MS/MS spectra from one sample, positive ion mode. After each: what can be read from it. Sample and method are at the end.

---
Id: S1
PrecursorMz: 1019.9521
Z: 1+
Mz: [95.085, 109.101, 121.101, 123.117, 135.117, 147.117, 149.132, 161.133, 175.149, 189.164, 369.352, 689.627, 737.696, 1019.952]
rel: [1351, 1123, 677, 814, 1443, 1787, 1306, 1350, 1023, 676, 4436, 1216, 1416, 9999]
assignment: ["C7H11+", "C8H13+", "C9H13+", "C9H15+", "C10H15+", "C11H15+", "C11H17+", "C12H17+", "C13H19+", "C14H21+", "C27H45+", null, "C54H89+", "C72H123O2+ precursor"]
-> C72H123O2+; most likely C72H122O2 as [M+H]+. No structure assigned. This scan alone may not settle the call. tR 29.4 min.
Candidates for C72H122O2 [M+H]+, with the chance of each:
- CC(C)CCCC(C)C1CCC2C3CC=C4CC(CCCCCCCCC=CCCCCCCCC(=O)OC5CCC6(C)C(=CCC7C6CCC6(C)C(C(C)CCCC(C)C)CCC76)C5)CCC4(C)C3CCC12C (0.25)
- not listed (0.75)

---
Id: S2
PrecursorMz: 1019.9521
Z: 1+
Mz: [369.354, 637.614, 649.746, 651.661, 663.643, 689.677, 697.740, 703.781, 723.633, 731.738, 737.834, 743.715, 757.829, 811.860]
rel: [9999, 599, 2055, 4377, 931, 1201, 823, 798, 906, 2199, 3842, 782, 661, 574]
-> Ion formula probably C72H123O2+. This scan alone may not settle the call. tR 29.4 min.

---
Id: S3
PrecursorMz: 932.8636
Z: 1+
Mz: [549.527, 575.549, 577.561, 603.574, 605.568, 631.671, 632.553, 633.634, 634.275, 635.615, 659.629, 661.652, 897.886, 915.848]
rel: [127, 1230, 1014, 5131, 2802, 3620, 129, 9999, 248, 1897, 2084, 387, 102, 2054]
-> Ion formula probably C59H114NO6+. tR 29.5 min.

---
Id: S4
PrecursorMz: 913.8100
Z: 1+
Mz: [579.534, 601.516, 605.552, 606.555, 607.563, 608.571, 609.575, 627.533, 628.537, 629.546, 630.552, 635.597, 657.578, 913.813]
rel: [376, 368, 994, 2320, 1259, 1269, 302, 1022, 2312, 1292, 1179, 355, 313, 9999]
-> Ion formula probably C59H107O6+. What was isolated is the M+2 isotope of that ion. tR 29.5 min.

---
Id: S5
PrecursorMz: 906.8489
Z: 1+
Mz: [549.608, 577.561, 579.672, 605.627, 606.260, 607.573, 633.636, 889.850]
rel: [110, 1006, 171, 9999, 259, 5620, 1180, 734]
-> Ion formula probably C57H112NO6+. tR 29.5 min.

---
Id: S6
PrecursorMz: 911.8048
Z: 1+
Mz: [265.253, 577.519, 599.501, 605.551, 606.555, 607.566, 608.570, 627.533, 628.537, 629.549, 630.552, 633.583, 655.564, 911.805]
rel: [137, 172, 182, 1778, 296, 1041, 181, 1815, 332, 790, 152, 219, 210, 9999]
assignment: ["C18H33O+", null, "C37H68NaO4+", "C39H73O4+", null, null, null, "C39H72NaO4+", null, null, null, null, "C41H76NaO4+", "C57H108NaO6+ precursor"]
-> C57H108NaO6+; most likely C57H108O6 as [M+Na]+. No structure assigned. Likely class: Glycerolipids. tR 29.6 min.

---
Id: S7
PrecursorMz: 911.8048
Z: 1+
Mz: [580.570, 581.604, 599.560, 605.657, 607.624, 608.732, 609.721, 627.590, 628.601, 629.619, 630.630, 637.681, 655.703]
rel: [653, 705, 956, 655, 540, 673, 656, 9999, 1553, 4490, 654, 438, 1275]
assignment: [null, "C42H77+", "C37H75O5+", null, null, null, null, "C39H79O5+", null, "C41H82NaO2+", null, null, null]
-> C57H108NaO6+; most likely C57H108O6 as [M+Na]+. No structure assigned. Likely class: Glycerolipids. This scan alone may not settle the call. tR 29.6 min.

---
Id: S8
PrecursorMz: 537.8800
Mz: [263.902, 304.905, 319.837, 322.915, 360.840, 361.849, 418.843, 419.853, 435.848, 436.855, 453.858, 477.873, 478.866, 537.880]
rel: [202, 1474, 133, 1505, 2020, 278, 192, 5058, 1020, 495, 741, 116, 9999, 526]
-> Reads as inorganic or metal-containing ion. tR 29.6 min.

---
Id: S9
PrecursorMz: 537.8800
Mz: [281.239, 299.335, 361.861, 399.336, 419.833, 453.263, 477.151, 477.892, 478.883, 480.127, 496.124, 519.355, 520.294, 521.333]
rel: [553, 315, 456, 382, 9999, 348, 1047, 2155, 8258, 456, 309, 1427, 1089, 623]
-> Reads as inorganic or metal-containing ion. This scan alone may not settle the call. tR 29.6 min.

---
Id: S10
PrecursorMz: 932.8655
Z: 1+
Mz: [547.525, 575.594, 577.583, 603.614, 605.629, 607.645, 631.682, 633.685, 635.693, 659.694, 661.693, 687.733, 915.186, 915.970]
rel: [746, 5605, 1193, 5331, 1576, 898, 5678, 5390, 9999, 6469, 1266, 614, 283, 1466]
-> Ion formula probably C59H114NO6+. tR 29.6 min.

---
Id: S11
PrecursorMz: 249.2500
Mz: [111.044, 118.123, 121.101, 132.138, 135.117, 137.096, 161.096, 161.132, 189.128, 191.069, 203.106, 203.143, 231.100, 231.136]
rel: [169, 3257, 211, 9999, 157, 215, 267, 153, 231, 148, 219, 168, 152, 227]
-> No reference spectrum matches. No formula scored well. tR 29.7 min.

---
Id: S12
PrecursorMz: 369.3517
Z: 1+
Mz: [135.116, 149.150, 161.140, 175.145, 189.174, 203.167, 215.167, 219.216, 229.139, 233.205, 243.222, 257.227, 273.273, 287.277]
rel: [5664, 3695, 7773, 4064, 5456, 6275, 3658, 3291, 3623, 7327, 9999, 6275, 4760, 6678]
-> Ion formula probably C27H45+. This scan alone may not settle the call. tR 29.8 min.

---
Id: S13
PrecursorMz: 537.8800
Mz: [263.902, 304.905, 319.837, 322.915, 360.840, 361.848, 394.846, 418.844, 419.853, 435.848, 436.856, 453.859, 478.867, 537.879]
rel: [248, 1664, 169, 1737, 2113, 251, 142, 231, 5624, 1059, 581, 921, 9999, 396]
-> Reads as inorganic or metal-containing ion. tR 29.8 min.

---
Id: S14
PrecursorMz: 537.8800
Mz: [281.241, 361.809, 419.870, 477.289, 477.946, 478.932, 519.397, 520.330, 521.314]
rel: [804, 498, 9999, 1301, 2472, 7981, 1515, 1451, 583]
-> Reads as inorganic or metal-containing ion. tR 29.8 min.

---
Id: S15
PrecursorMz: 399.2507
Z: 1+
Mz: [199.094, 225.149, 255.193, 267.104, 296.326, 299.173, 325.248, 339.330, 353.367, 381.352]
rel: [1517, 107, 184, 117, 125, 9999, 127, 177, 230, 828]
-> The ion is C18H40O7P+. This scan alone may not settle the call. Some main peaks are unassigned, so the spectrum may be mixed. tR 29.8 min.

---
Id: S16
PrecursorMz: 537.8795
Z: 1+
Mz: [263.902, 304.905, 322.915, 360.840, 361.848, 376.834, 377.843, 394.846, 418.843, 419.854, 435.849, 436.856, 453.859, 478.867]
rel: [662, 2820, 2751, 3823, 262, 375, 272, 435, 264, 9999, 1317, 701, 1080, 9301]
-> Reads as inorganic or metal-containing ion. tR 29.9 min.

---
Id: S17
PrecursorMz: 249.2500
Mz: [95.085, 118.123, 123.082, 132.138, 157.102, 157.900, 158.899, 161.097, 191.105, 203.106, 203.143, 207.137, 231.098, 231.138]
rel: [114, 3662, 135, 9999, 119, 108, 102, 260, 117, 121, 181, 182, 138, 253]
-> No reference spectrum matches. No formula scored well. tR 29.9 min.

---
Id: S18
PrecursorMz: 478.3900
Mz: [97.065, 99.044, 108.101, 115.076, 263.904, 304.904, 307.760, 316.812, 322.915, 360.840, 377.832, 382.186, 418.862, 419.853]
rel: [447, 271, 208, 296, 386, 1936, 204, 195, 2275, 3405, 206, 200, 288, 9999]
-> Ion formula probably C29H52NO4+. This scan alone may not settle the call. Some main peaks are unassigned, so the spectrum may be mixed. tR 30.0 min.

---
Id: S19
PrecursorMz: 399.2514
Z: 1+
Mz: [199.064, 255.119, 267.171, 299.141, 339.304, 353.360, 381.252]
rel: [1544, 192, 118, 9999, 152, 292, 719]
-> The ion is C18H40O7P+. This scan alone may not settle the call. Some main peaks are unassigned, so the spectrum may be mixed. tR 30.0 min.

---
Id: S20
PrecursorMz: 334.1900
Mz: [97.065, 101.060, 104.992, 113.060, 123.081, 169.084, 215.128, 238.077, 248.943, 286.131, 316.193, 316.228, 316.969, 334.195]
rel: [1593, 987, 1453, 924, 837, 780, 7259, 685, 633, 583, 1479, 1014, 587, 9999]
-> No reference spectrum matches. No formula scored well. Low-mass fragments fit 123.081 C8H11O+, 113.060 C6H9O2+, 101.060 C5H9O2+, 97.065 C6H9O+. tR 30.1 min.

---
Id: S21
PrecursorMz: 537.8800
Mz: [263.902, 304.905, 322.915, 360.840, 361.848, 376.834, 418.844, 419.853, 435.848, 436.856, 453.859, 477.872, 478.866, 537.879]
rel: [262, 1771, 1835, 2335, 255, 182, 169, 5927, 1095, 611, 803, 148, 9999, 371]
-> Reads as inorganic or metal-containing ion. tR 30.1 min.

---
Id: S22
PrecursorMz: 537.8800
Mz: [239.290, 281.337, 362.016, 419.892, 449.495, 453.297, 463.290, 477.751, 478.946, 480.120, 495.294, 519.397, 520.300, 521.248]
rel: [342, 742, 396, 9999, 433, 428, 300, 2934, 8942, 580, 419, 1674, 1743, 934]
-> Reads as inorganic or metal-containing ion. This scan alone may not settle the call. tR 30.1 min.

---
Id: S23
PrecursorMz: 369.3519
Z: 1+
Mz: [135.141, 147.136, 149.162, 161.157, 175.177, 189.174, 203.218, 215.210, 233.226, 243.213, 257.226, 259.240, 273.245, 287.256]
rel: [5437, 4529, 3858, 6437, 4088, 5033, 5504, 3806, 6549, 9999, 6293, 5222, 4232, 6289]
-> The ion is C27H45+. This scan alone may not settle the call. Some main peaks are unassigned, so the spectrum may be mixed. tR 30.2 min.

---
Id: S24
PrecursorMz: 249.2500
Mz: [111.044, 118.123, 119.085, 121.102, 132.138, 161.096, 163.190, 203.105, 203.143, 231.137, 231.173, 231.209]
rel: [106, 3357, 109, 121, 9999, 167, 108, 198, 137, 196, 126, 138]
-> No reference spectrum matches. No formula scored well. tR 30.2 min.

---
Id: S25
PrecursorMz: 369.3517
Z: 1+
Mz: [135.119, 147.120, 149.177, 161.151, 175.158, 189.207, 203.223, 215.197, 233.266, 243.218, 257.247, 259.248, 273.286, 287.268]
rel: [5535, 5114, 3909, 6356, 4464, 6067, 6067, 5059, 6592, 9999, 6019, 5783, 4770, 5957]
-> The ion is C27H45+. This scan alone may not settle the call. Some main peaks are unassigned, so the spectrum may be mixed. tR 30.3 min.

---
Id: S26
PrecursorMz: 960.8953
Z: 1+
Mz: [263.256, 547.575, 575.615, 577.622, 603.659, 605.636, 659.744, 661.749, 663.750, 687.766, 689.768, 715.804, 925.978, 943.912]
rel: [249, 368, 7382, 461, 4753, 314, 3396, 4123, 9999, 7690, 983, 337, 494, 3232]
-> Ion formula probably C61H118NO6+. tR 30.3 min.

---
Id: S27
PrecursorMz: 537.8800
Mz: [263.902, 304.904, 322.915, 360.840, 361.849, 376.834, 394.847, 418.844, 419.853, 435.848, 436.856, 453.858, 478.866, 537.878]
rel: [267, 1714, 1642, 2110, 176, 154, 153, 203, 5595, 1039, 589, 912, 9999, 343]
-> Reads as inorganic or metal-containing ion. tR 30.4 min.

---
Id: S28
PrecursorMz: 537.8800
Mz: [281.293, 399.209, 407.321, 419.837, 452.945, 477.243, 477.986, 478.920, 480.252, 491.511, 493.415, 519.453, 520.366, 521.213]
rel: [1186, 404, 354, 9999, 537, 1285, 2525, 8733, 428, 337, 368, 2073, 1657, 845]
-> Reads as inorganic or metal-containing ion. This scan alone may not settle the call. tR 30.4 min.

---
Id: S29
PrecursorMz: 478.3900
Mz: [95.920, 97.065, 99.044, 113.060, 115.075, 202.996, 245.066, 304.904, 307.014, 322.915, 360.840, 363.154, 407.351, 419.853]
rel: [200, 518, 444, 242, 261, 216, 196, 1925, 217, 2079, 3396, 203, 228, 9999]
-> Ion formula probably C29H52NO4+. This scan alone may not settle the call. Some main peaks are unassigned, so the spectrum may be mixed. tR 30.4 min.

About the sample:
Organism: Homo sapiens
Mass spectrometer: LTQ Velos ETD
Study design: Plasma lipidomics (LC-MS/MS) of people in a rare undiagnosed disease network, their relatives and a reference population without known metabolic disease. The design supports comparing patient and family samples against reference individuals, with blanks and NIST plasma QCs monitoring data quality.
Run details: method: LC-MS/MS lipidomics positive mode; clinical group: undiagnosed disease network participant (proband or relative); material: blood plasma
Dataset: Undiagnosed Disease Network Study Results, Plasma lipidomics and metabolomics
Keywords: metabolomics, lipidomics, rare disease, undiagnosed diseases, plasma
